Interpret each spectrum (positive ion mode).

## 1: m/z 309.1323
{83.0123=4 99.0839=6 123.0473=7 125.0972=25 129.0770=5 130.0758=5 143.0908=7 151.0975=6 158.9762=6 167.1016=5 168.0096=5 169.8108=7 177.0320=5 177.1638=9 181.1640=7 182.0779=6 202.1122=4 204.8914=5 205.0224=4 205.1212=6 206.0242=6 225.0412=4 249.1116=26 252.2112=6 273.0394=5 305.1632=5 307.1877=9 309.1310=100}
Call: Ion formula probably C14H22NaO6+. A better scan would help confirm this. Eluted at 186 s.

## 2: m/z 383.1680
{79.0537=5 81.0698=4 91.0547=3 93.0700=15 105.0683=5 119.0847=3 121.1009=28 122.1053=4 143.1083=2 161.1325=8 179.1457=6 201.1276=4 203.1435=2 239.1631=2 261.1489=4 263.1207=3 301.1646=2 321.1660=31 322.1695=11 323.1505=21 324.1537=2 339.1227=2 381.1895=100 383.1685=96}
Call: Likely formula C17H28O8 ([M+Na]+, ion C17H28NaO8+). Eluted at 188 s.

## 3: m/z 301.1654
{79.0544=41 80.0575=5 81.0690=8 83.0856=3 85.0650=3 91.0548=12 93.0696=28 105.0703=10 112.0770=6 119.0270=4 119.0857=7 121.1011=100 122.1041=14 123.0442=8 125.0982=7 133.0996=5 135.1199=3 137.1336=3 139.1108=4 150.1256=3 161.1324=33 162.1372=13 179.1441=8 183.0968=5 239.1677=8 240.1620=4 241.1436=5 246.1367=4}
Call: Likely formula C15H24O6 ([M+H]+, ion C15H25O6+). Eluted at 188 s.
Assigned peaks: 241.1436: C13H21O4+ (C2H4O2 lost); 179.1441: C12H19O+; 161.1324: C12H17+; 123.0442: C7H7O2+; 121.1011: C9H13+; 119.0857: C9H11+; 105.0703: C8H9+; 93.0696: C7H9+; 91.0548: C7H7+; 81.0690: C6H9+; 79.0544: C6H7+

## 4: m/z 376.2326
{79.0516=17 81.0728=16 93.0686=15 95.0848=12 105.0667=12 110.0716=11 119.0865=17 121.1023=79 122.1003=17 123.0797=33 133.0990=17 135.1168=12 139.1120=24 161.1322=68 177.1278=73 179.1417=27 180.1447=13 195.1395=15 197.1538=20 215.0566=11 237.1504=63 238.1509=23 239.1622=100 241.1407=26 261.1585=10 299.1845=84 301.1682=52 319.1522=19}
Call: Likely formula C18H30O7 ([M+NH4]+, ion C18H34NO7+). Eluted at 189 s.

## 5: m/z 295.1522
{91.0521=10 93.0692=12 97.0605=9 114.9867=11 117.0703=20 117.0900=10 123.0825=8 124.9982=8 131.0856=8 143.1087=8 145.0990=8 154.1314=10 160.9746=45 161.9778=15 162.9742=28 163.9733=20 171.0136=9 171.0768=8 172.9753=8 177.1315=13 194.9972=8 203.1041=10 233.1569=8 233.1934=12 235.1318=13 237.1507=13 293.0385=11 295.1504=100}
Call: Ion formula C14H24NaO5+; adduct and structure open. A better scan would help confirm this. Eluted at 190 s.

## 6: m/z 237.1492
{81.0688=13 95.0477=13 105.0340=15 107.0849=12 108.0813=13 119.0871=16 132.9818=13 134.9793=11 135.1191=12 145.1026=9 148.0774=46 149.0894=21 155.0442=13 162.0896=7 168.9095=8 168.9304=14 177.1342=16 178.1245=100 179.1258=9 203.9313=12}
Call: Ion formula probably C14H21O3+. A better scan would help confirm this. Much of the strong signal is not assigned to this ion. Eluted at 190 s.

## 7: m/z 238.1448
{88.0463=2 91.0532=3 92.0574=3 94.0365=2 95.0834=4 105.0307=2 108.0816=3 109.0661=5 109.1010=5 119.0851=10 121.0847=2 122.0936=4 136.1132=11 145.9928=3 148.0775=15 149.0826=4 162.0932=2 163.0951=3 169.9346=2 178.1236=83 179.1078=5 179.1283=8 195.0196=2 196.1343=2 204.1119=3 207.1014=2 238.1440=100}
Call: Likely formula C13H19NO3 ([M+H]+, ion C13H20NO3+). A better scan would help confirm this. Eluted at 193 s.
Assigned peaks: 238.1440: C13H20NO3+ precursor; 179.1078: C11H15O2+ (C2H5NO lost); 178.1236: C11H16NO+ (C2H4O2 lost); 136.1132: C9H14N+; 119.0851: C9H11+; 109.1010: C8H13+

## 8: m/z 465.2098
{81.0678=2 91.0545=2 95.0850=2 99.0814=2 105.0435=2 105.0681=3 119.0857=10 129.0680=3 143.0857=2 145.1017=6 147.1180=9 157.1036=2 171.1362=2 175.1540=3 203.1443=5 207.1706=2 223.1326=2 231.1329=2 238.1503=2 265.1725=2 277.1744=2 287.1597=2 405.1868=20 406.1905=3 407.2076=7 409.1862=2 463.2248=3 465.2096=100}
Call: Ion formula probably C22H34NaO9+. Eluted at 193 s.
Assigned peaks: 465.2096: C22H34NaO9+ precursor; 407.2076: C22H31O7+ (H3NaO2 lost); 405.1868: C20H30NaO7+ (C2H4O2 lost); 223.1326: C13H19O3+; 203.1443: C14H19O+; 147.1180: C11H15+; 145.1017: C11H13+; 143.0857: C11H11+; 119.0857: C9H11+; 99.0814: C6H11O+; 95.0850: C7H11+; 91.0545: C7H7+

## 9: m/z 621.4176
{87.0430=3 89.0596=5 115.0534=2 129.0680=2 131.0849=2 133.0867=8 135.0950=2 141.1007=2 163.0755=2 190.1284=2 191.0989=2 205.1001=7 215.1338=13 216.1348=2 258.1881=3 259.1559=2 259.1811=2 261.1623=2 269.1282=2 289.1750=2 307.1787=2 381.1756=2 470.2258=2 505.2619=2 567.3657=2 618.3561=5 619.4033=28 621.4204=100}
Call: Ion formula probably C30H62NaO11+. This ion alone may not settle the call. Eluted at 195 s.

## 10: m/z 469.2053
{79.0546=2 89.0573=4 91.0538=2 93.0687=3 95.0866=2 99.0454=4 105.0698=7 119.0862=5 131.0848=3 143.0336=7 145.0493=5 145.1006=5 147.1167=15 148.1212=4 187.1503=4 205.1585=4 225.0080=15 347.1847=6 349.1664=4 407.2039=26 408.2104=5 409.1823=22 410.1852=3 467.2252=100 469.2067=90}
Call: Ion formula probably C21H34NaO10+. This ion alone may not settle the call. Eluted at 197 s.

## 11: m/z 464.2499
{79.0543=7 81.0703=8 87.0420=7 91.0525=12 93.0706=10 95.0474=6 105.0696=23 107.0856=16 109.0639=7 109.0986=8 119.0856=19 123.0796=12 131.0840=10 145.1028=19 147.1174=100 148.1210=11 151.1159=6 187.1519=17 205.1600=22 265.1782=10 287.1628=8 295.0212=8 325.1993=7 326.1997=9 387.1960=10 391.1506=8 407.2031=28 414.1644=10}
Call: Fragments with one fitting formula: 147.1174 C11H15+, 119.0856 C9H11+, 107.0856 C8H11+, 105.0696 C8H9+, 93.0706 C7H9+, 81.0703 C6H9+, 79.0543 C6H7+. Formula: undetermined. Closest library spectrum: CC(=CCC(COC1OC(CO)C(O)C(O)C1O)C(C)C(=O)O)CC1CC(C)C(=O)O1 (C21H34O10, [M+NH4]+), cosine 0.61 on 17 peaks; too weak to name it. Eluted at 197 s.

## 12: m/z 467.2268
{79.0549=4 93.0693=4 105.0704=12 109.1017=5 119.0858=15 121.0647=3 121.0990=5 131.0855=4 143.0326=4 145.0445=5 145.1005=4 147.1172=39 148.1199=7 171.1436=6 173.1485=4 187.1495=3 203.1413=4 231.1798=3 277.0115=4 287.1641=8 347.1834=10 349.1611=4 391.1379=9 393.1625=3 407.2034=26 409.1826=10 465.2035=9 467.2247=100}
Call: Ion formula probably C24H35O9+. Eluted at 198 s.
Assigned peaks: 467.2247: C24H35O9+ precursor; 347.1834: C20H27O5+; 287.1641: C18H23O3+; 187.1495: C14H19+; 147.1172: C11H15+; 145.1005: C11H13+; 131.0855: C10H11+; 121.0647: C8H9O+; 119.0858: C9H11+; 109.1017: C8H13+; 105.0704: C8H9+; 93.0693: C7H9+; 79.0549: C6H7+

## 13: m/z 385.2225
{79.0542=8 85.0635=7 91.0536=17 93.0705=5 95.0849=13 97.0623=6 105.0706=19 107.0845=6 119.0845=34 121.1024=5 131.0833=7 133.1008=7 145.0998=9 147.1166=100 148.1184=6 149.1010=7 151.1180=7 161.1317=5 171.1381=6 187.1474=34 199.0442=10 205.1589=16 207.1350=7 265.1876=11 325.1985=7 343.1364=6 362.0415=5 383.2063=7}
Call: Likely formula C20H32O7 ([M+H]+, ion C20H33O7+). Eluted at 198 s.
Assigned peaks: 205.1589: C14H21O+; 187.1474: C14H19+; 171.1381: C10H19O2+; 161.1317: C12H17+; 147.1166: C11H15+; 133.1008: C10H13+; 105.0706: C8H9+; 95.0849: C7H11+; 93.0705: C7H9+; 91.0536: C7H7+; 79.0542: C6H7+

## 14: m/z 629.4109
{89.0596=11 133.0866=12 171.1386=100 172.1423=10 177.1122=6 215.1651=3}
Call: [M+H]+ of C30H60O13; best candidate, uncertain: CCCCCCCC(=O)OCCOCCOCCOCCOCCOCCOCCOCCOCCOCCOCCO. Eluted at 203 s.
Possible structures for C30H60O13 [M+H]+ (probability): CCCCCCCC(=O)OCCOCCOCCOCCOCCOCCOCCOCCOCCOCCOCCO 0.68; CCCCC(CC)C(=O)OCCOCCOCCOCCOCCOCCOCCOCCOCCOCCOCCO 0.07; not listed 0.25
Assigned peaks: 177.1122: C8H17O4+; 171.1386: C10H19O2+; 133.0866: C6H13O3+; 89.0596: C4H9O2+

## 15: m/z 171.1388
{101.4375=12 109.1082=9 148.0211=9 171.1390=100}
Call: Ion formula probably C10H19O2+. A better scan would help confirm this. Eluted at 204 s.

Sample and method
Species: Homo sapiens
MS platform: maXis
Study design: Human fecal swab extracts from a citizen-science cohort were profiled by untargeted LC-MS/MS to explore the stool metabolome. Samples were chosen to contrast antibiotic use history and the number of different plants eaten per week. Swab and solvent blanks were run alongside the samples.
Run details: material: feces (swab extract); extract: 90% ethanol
Data set: AMG 500 09202016
Tags: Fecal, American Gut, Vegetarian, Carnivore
